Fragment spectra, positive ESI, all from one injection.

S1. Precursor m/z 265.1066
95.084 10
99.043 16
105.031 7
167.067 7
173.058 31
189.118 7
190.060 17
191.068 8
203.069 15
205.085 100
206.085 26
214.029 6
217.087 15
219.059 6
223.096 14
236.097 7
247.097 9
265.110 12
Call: Ion formula C14H17O5+; adduct and structure open. A better scan would help confirm this. Estimated probability 0.96. RT 219 s.
Possible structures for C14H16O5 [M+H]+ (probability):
- COC(=O)C1=C(O)CCc2c1ccc(OC)c2OC 0.12
- 2-(3,4-dimethoxyphenyl)-4-methoxy-2,3-dihydropyran-6-one, COC1=CC(=O)OC(c2ccc(OC)c(OC)c2)C1 0.03
- none of these 0.85
Fragment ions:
- 99.043 C5H7O2+
- 203.069 C12H11O3+ (loss of C2H6O2)
- 205.085 C12H13O3+ (loss of C2H4O2)
- 217.087 C13H13O3+ (loss of CH4O2)
- 223.096 C12H15O4+ (loss of C2H2O)
- 247.097 C14H15O4+ (loss of H2O)
- 265.110 C14H17O5+ (precursor)

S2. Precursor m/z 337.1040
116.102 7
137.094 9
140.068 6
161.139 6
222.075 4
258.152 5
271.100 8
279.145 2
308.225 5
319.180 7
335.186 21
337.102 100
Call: Tentative composition C18H18NaO5+. This ion alone may not settle the call. RT 219 s.

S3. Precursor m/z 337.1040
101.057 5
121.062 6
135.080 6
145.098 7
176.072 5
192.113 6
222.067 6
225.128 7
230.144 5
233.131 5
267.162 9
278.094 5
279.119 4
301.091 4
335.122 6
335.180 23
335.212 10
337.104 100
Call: Tentative composition C18H18NaO5+. This ion alone may not settle the call. RT 220 s.

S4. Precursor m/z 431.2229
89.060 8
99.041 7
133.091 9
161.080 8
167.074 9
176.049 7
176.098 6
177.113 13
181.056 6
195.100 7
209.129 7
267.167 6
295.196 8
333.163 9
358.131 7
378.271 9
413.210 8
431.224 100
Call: Tentative composition C19H36NaO9+. This ion alone may not settle the call. RT 220 s.

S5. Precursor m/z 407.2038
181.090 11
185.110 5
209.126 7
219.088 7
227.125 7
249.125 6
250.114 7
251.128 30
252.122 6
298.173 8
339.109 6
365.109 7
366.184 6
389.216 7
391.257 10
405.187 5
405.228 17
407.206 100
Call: Tentative composition C22H31O7+. A better scan would help confirm this. RT 222 s.

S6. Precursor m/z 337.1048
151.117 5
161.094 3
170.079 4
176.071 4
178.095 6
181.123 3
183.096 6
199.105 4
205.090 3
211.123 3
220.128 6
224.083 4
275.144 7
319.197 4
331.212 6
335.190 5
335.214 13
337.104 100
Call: Tentative composition C18H18NaO5+. This ion alone may not settle the call. RT 222 s.

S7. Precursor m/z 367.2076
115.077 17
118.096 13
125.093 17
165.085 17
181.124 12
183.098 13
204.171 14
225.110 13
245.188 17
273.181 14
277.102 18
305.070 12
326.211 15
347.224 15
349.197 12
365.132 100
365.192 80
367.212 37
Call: Tentative composition C20H31O6+. A better scan would help confirm this. Some main peaks are unassigned, so the spectrum may be mixed. RT 223 s.

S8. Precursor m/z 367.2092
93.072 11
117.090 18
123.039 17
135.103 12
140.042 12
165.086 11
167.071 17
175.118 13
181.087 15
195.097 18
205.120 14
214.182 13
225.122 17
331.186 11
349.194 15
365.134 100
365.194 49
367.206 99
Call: Tentative composition C18H32NaO6+. A better scan would help confirm this. RT 225 s.

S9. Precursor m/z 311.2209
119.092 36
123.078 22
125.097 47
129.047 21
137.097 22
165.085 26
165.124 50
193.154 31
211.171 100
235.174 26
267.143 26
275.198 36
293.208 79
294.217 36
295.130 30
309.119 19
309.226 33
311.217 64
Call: Precursor loses 2 H2O to 275.198. Small ions: 125.097 C8H13O+. RT 226 s.

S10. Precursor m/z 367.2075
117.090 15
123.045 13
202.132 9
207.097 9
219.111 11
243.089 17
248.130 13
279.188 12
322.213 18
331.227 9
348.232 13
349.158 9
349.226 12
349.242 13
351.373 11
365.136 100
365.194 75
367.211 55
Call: Tentative composition C18H32NaO6+. A better scan would help confirm this. RT 227 s.

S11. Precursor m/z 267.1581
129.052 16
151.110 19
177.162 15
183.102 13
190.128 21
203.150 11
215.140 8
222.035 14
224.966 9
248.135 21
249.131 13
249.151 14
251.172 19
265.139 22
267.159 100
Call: Ion formula C15H23O4+; adduct and structure open. A better scan would help confirm this. Some main peaks are unassigned, so the spectrum may be mixed. RT 227 s.

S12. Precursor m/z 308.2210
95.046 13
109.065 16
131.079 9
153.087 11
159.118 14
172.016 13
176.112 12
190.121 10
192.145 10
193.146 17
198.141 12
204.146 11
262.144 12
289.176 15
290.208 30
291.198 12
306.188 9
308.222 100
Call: C18H30NO3+; most likely C18H29NO3 as [M+H]+. No structure assigned. RT 228 s.

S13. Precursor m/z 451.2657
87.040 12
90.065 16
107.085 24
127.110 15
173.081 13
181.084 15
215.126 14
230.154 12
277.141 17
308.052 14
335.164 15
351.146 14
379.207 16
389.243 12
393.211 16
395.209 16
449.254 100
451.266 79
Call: Small ions: 107.085 C8H11+. RT 229 s.

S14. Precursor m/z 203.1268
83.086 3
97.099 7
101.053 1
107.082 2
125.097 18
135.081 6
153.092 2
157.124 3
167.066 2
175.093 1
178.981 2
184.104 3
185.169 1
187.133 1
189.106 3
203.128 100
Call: C10H19O4+; most likely C10H18O4 as [M+H]+. No structure assigned. A better scan would help confirm this. Estimated probability 0.91. RT 233 s.
Possible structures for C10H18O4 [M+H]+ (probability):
- COC(=O)CCCCCCCC(=O)O 0.44
- Sebacic acid, O=C(O)CCCCCCCCC(=O)O 0.17
- none of these 0.39
Fragment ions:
- 83.086 C6H11+
- 125.097 C8H13O+ (loss of C2H6O3)
- 135.081 C9H11O+ (loss of CH8O3)
- 153.092 C9H13O2+ (loss of CH6O2)
- 203.128 C10H19O4+ (precursor)

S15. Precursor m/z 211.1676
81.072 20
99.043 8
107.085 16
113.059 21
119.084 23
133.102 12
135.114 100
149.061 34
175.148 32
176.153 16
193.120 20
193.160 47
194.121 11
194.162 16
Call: C13H23O2+; most likely C13H22O2 as [M+H]+. No structure assigned. Some main peaks are unassigned, so the spectrum may be mixed. RT 234 s.

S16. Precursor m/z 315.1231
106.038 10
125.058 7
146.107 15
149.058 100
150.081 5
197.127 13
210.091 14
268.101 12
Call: [M+H]+ of C18H18O5, probably Diethylene glycol dibenzoate, O=C(OCCOCCOC(=O)c1ccccc1)c1ccccc1. A better scan would help confirm this. Estimated probability 0.73. RT 236 s.
Possible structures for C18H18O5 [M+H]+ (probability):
- Diethylene glycol dibenzoate, O=C(OCCOCCOC(=O)c1ccccc1)c1ccccc1 0.73
- none of these 0.27
Fragment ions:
- 149.058 C9H9O2+ (*CCOC(=O)c1ccccc1)

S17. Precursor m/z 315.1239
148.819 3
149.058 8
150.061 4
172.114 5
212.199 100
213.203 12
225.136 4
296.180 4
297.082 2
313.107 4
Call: Tentative composition C18H19O5+. A better scan would help confirm this. Some main peaks are unassigned, so the spectrum may be mixed. RT 238 s.

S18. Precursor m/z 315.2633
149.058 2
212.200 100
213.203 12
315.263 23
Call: [M+H]+ of C17H34N2O3; best candidate, uncertain: 2-[3-(decanoylamino)propyl-dimethylazaniumyl]acetate, CCCCCCCCCC(=O)NCCC[N+](C)(C)CC(=O)[O-]. Estimated probability 0.54. RT 238 s.
Possible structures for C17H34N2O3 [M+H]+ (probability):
- 2-[3-(decanoylamino)propyl-dimethylazaniumyl]acetate, CCCCCCCCCC(=O)NCCC[N+](C)(C)CC(=O)[O-] 0.54
- none of these 0.46
Fragment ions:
- 212.200 C13H26NO+
- 315.263 C17H35N2O3+ (precursor)

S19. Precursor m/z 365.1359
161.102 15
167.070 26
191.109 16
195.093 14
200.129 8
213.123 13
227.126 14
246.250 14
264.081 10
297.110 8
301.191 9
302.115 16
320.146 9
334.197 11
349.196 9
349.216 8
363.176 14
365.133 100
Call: Tentative composition C20H22NaO5+. This ion alone may not settle the call. RT 241 s.

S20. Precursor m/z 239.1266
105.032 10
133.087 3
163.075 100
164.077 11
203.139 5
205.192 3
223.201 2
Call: C13H19O4+; most likely C13H18O4 as [M+H]+. No structure assigned. Likely class: Benzene and substituted derivatives. A better scan would help confirm this. Estimated probability 0.91. RT 242 s.
Possible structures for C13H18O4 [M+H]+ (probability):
- 1-(2-hydroxypropoxy)propan-2-yl benzoate, CC(O)COCC(C)OC(=O)c1ccccc1 0.17
- 1-(1-hydroxypropan-2-yloxy)propan-2-yl benzoate, CC(CO)OCC(C)OC(=O)c1ccccc1 0.08
- 2-(2-hydroxypropoxy)propyl benzoate, CC(O)COC(C)COC(=O)c1ccccc1 0.08
- 3-(3-hydroxypropoxy)propyl benzoate, O=C(OCCCOCCCO)c1ccccc1 0.05
- 2-(1-hydroxypropan-2-yloxy)propyl benzoate, CC(CO)OC(C)COC(=O)c1ccccc1 0.04
- none of these 0.58
Fragment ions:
- 163.075 C10H11O2+ (loss of C3H8O2)

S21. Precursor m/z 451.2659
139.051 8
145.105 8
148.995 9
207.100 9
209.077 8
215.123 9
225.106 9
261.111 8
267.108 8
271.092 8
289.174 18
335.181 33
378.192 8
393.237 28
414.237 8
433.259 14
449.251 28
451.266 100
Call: Tentative composition C23H40NaO7+. This spectrum alone may not be enough to confirm it. RT 243 s.

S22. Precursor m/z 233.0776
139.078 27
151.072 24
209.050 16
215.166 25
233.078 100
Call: Tentative composition C11H14NaO4+. RT 243 s.

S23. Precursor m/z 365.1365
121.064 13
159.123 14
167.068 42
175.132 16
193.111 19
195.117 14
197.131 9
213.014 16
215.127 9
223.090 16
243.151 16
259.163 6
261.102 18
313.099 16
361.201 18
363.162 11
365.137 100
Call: Ion formula C20H22NaO5+; adduct and structure open. This ion alone may not settle the call. RT 243 s.

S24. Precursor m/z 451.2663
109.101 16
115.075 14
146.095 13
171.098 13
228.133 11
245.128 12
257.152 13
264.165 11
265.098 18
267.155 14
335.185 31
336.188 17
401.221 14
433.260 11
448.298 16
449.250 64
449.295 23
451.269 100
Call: Tentative composition C23H40NaO7+. This spectrum alone may not be enough to confirm it. RT 244 s.

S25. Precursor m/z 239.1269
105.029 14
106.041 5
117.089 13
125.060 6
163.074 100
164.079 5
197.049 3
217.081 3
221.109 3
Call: C13H19O4+; most likely C13H18O4 as [M+H]+. No structure assigned. Likely class: Benzene and substituted derivatives. A better scan would help confirm this. Estimated probability 0.89. RT 246 s.
Fragment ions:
- 125.060 C7H9O2+
- 163.074 C10H11O2+ (loss of C3H8O2)

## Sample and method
Organism: Homo sapiens
Acquired on: maXis
Preparation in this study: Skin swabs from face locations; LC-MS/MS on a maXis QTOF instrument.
Material: facial skin swab
Time: day 1, 0 hours after first use
Treatment: Colgate facial cleanser
Title: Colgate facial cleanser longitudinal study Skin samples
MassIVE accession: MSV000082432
